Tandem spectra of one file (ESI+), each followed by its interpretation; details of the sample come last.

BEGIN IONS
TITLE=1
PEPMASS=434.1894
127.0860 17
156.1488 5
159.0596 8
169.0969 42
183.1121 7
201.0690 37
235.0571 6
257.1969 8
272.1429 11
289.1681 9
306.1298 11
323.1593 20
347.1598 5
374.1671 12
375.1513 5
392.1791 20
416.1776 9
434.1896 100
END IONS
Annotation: C17H32N5O4S2+; most likely C17H31N5O4S2 as [M+H]+. No structure assigned. Class: Carboxylic acids and derivatives. (p = 0.83). tR 0.4 min.
Annotated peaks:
127.0860 C6H11N2O+
156.1488 C8H18N3+
159.0596 C6H11N2OS+
169.0969 C8H13N2O2+
183.1121 C9H15N2O2+
257.1969 C12H25N4O2+
272.1429 C12H22N3O2S+
323.1593 C12H27N4O2S2+
347.1598 C14H27N4O2S2+ (loss of C3H5NO2)
374.1671 C15H28N5O2S2+ (loss of C2H4O2)
375.1513 C15H27N4O3S2+ (loss of C2H5NO)
392.1791 C15H30N5O3S2+ (loss of C2H2O)
416.1776 C17H30N5O3S2+ (loss of H2O)
434.1896 C17H32N5O4S2+ (precursor)

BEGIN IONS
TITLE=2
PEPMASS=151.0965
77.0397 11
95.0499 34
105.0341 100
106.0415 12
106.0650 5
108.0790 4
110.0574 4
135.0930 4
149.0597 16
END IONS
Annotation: Composition C6H15O4+; not identified further. Some main peaks are unassigned, so the spectrum may be mixed. tR 0.4 min.

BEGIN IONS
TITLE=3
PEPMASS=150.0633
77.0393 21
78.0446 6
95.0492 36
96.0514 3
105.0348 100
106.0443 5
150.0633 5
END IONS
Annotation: Composition C9H9O2+; not identified further. What was isolated is the M+1 isotope of that ion. (p = 0.97). tR 0.6 min.

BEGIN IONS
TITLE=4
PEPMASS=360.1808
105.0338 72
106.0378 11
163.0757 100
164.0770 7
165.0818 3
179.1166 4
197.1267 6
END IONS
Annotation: Tentatively Di(propylene glycol) dibenzoate, CC(COCC(C)OC(=O)c1ccccc1)OC(=O)c1ccccc1 (C20H22O5, [M+NH4]+). Class: Benzene and substituted derivatives. (p = 0.63). tR 0.6 min.
Candidates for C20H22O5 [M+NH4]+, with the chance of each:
Di(propylene glycol) dibenzoate, CC(COCC(C)OC(=O)c1ccccc1)OC(=O)c1ccccc1 (63%)
2-(2-benzoyloxypropoxy)propyl benzoate, CC(COC(=O)c1ccccc1)OCC(C)OC(=O)c1ccccc1 (14%)
2-(1-benzoyloxypropan-2-yloxy)propyl benzoate, CC(COC(=O)c1ccccc1)OC(C)COC(=O)c1ccccc1 (6%)
3-(3-benzoyloxypropoxy)propyl benzoate, O=C(OCCCOCCCOC(=O)c1ccccc1)c1ccccc1 (4%)
other (13%)
Annotated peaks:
105.0338 C7H5O+
163.0757 C10H11O2+

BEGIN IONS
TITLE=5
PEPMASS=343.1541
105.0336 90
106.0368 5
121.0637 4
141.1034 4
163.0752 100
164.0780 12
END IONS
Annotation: Tentatively Di(propylene glycol) dibenzoate, CC(COCC(C)OC(=O)c1ccccc1)OC(=O)c1ccccc1 (C20H22O5, [M+H]+). Class: Benzene and substituted derivatives. (p = 0.61). tR 0.6 min.
Candidates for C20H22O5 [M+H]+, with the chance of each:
Di(propylene glycol) dibenzoate, CC(COCC(C)OC(=O)c1ccccc1)OC(=O)c1ccccc1 (61%)
2-(2-benzoyloxypropoxy)propyl benzoate, CC(COC(=O)c1ccccc1)OCC(C)OC(=O)c1ccccc1 (11%)
3-(3-benzoyloxypropoxy)propyl benzoate, O=C(OCCCOCCCOC(=O)c1ccccc1)c1ccccc1 (10%)
2-(1-benzoyloxypropan-2-yloxy)propyl benzoate, CC(COC(=O)c1ccccc1)OC(C)COC(=O)c1ccccc1 (9%)
other (9%)
Annotated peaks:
105.0336 C7H5O+
163.0752 C10H11O2+

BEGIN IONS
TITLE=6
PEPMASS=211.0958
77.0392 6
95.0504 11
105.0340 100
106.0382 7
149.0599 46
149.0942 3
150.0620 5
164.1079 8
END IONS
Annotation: [M+H]+ of C11H14O4, probably 2-(2-Hydroxyethoxy)ethyl benzoate, O=C(OCCOCCO)c1ccccc1. Class: Benzene and substituted derivatives. (p = 0.74). tR 0.7 min.
Candidates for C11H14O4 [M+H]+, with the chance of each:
2-(2-Hydroxyethoxy)ethyl benzoate, O=C(OCCOCCO)c1ccccc1 (74%)
other (26%)
Annotated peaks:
77.0392 C6H5+ phenyl
95.0504 C6H7O+
105.0340 C7H5O+ benzoyl
149.0599 C9H9O2+ (*CCOC(=O)c1ccccc1)

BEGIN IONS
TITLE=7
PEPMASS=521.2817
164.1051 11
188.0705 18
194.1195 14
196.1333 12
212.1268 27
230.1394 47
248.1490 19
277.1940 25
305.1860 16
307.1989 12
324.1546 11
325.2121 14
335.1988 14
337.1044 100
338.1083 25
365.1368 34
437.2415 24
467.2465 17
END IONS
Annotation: C22H41N4O10+; most likely C22H40N4O10 as [M+H]+. No structure assigned. This scan alone may not settle the call. (p = 0.85). tR 0.9 min.
Annotated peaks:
188.0705 C11H10NO2+
194.1195 C11H16NO2+
196.1333 C11H18NO2+
230.1394 C11H20NO4+
248.1490 C11H22NO5+
307.1989 C12H27N4O5+

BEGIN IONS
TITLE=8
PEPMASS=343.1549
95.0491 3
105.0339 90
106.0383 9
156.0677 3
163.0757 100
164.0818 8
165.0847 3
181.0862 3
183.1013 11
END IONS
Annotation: Tentatively Di(propylene glycol) dibenzoate, CC(COCC(C)OC(=O)c1ccccc1)OC(=O)c1ccccc1 (C20H22O5, [M+H]+). Class: Benzene and substituted derivatives. (p = 0.60). tR 1.2 min.
Candidates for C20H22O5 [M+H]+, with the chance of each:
Di(propylene glycol) dibenzoate, CC(COCC(C)OC(=O)c1ccccc1)OC(=O)c1ccccc1 (60%)
2-(2-benzoyloxypropoxy)propyl benzoate, CC(COC(=O)c1ccccc1)OCC(C)OC(=O)c1ccccc1 (11%)
3-(3-benzoyloxypropoxy)propyl benzoate, O=C(OCCCOCCCOC(=O)c1ccccc1)c1ccccc1 (10%)
2-(1-benzoyloxypropan-2-yloxy)propyl benzoate, CC(COC(=O)c1ccccc1)OC(C)COC(=O)c1ccccc1 (9%)
other (10%)
Annotated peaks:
105.0339 C7H5O+
163.0757 C10H11O2+
183.1013 C10H15O3+

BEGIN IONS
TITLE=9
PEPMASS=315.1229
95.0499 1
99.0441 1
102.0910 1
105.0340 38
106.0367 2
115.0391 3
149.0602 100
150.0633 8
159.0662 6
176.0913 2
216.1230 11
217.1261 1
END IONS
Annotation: Tentatively Diethylene glycol dibenzoate, O=C(OCCOCCOC(=O)c1ccccc1)c1ccccc1 (C18H18O5, [M+H]+). (p = 0.56). tR 1.6 min.
Candidates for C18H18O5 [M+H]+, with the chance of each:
Diethylene glycol dibenzoate, O=C(OCCOCCOC(=O)c1ccccc1)c1ccccc1 (56%)
other (44%)
Annotated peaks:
105.0340 C7H5O+
149.0602 C9H9O2+
159.0662 C7H11O4+

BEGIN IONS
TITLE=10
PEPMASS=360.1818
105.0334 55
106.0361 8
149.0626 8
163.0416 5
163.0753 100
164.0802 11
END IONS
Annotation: Tentatively Di(propylene glycol) dibenzoate, CC(COCC(C)OC(=O)c1ccccc1)OC(=O)c1ccccc1 (C20H22O5, [M+NH4]+). Class: Benzene and substituted derivatives. (p = 0.63). tR 1.6 min.
Candidates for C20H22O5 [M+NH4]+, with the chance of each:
Di(propylene glycol) dibenzoate, CC(COCC(C)OC(=O)c1ccccc1)OC(=O)c1ccccc1 (63%)
2-(2-benzoyloxypropoxy)propyl benzoate, CC(COC(=O)c1ccccc1)OCC(C)OC(=O)c1ccccc1 (14%)
2-(1-benzoyloxypropan-2-yloxy)propyl benzoate, CC(COC(=O)c1ccccc1)OC(C)COC(=O)c1ccccc1 (6%)
3-(3-benzoyloxypropoxy)propyl benzoate, O=C(OCCCOCCCOC(=O)c1ccccc1)c1ccccc1 (4%)
other (13%)
Annotated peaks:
105.0334 C7H5O+
163.0753 C10H11O2+

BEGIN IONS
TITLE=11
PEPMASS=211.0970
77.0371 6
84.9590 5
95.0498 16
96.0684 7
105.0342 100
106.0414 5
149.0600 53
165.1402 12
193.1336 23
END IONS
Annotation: [M+H]+ of C11H14O4, probably 2-(2-Hydroxyethoxy)ethyl benzoate, O=C(OCCOCCO)c1ccccc1. (p = 0.78). tR 1.8 min.
Candidates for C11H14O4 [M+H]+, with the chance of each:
2-(2-Hydroxyethoxy)ethyl benzoate, O=C(OCCOCCO)c1ccccc1 (78%)
other (22%)
Annotated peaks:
77.0371 C6H5+ phenyl
95.0498 C6H7O+
105.0342 C7H5O+ benzoyl
149.0600 C9H9O2+ (*CCOC(=O)c1ccccc1)

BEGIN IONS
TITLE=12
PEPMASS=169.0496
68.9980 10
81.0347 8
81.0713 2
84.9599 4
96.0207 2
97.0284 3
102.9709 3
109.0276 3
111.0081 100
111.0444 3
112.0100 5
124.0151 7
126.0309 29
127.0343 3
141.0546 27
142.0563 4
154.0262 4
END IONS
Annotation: Tentatively 2,6-Dimethoxyquinone, COC1=CC(=O)C=C(OC)C1=O (C8H8O4, [M+H]+). Class: Organooxygen compounds. (p = 0.60). tR 1.8 min.
Candidates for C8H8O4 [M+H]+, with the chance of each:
2,6-Dimethoxyquinone, COC1=CC(=O)C=C(OC)C1=O (60%)
2,5-Dimethoxy-1,4-benzoquinone, COC1=CC(=O)C(OC)=CC1=O (14%)
4,5-dimethoxycyclohexa-3,5-diene-1,2-dione, COC1=CC(=O)C(=O)C=C1OC (5%)
3,5-dimethoxycyclohexa-3,5-diene-1,2-dione, COC1=CC(=O)C(=O)C(OC)=C1 (4%)
other (17%)
Annotated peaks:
68.9980 C3HO2+
81.0347 C5H5O+ (loss of C3H4O3)
111.0081 C5H3O3+ (loss of C3H6O)
141.0546 C7H9O3+ (loss of CO)

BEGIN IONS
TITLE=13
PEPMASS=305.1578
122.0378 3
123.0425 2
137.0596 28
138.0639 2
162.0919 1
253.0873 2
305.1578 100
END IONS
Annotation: [M+Na]+ of C12H26O7, probably Hexaethylene glycol, OCCOCCOCCOCCOCCOCCO. Another ion of the same compound would help confirm this. (p = 0.78). tR 2.1 min.
Annotated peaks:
137.0596 C8H9O2+
305.1578 C12H26NaO7+ (precursor)

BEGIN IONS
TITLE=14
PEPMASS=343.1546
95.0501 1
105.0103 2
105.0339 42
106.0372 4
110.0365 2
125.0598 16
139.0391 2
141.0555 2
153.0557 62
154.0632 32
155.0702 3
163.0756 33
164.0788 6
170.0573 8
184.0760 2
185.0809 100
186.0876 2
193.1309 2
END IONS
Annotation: Likely Di(propylene glycol) dibenzoate, CC(COCC(C)OC(=O)c1ccccc1)OC(=O)c1ccccc1 or a close isomer (C20H22O5, [M+H]+). Class: Benzene and substituted derivatives. (p = 0.86). tR 2.2 min.
Candidates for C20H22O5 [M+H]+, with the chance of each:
Di(propylene glycol) dibenzoate, CC(COCC(C)OC(=O)c1ccccc1)OC(=O)c1ccccc1 (39%)
2-(2-benzoyloxypropoxy)propyl benzoate, CC(COC(=O)c1ccccc1)OCC(C)OC(=O)c1ccccc1 (17%)
3-(3-benzoyloxypropoxy)propyl benzoate, O=C(OCCCOCCCOC(=O)c1ccccc1)c1ccccc1 (9%)
2-(1-benzoyloxypropan-2-yloxy)propyl benzoate, CC(COC(=O)c1ccccc1)OC(C)COC(=O)c1ccccc1 (4%)
other (31%)
Annotated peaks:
105.0339 C7H5O+
125.0598 C7H9O2+
153.0557 C8H9O3+
163.0756 C10H11O2+
185.0809 C9H13O4+

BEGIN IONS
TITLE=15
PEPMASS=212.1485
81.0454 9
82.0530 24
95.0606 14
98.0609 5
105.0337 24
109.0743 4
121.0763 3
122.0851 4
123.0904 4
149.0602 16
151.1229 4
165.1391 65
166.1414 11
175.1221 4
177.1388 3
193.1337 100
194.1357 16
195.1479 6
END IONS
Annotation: C11H19N2O2+; most likely C11H18N2O2 as [M+H]+. No structure assigned. What was isolated is the M+1 isotope of that ion. (p = 0.84). tR 2.3 min.

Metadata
Organism: Homo sapiens
Mass spectrometer: maXis
Preparation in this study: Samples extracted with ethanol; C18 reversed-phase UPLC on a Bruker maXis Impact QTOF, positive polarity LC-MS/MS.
Method: C18 RP-UPLC maXis Impact positive mode
Clinical group: healthy late preterm infant
Material: feces
